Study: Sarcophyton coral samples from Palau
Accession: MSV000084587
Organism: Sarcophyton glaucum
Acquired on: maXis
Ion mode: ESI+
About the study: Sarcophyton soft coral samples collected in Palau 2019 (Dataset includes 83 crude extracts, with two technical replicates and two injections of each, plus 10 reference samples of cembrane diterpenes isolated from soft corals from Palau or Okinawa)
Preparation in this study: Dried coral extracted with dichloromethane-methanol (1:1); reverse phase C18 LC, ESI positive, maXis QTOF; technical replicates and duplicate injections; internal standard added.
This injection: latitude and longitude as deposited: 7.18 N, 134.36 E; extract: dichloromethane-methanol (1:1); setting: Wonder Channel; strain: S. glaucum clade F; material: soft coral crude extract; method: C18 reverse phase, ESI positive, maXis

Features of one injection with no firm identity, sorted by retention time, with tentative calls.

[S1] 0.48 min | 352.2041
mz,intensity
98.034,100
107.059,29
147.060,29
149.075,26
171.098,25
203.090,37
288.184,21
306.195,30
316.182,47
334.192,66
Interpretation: Losses from the precursor: H2O to 334.192, 2 H2O to 316.182. Formula: undetermined. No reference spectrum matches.

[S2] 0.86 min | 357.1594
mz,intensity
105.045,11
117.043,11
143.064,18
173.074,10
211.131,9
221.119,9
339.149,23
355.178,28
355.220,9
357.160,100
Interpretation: Losses from the precursor: H2O to 339.149. Small ions: 105.045 C6H5N2+. Formula: undetermined. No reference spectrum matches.

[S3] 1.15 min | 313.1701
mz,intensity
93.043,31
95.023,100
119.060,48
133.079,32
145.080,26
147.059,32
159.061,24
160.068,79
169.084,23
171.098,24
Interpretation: Small ions: 119.060 C7H7N2+. Formula: undetermined. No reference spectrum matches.

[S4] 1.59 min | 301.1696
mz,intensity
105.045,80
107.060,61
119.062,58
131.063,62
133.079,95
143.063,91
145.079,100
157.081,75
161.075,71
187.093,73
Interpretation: Small ions: 107.060 C6H7N2+, 105.045 C6H5N2+. Formula: undetermined. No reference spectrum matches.

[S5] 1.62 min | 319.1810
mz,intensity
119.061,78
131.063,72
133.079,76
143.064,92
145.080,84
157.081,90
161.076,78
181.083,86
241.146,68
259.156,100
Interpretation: Small ions: 119.061 C7H7N2+. Formula: undetermined. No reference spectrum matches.

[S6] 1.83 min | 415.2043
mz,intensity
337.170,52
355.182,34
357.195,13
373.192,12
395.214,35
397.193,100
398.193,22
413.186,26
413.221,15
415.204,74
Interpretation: Losses from the precursor: H2O to 397.193, C2H2O to 373.192, C2H4O2 to 355.182. Formula: undetermined. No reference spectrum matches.

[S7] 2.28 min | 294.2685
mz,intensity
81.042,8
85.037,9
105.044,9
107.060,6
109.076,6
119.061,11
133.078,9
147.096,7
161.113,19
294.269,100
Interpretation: Formula: undetermined. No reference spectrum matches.

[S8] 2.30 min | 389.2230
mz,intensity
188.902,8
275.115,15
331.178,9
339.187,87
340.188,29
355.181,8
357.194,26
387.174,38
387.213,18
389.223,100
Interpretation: Formula: undetermined. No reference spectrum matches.
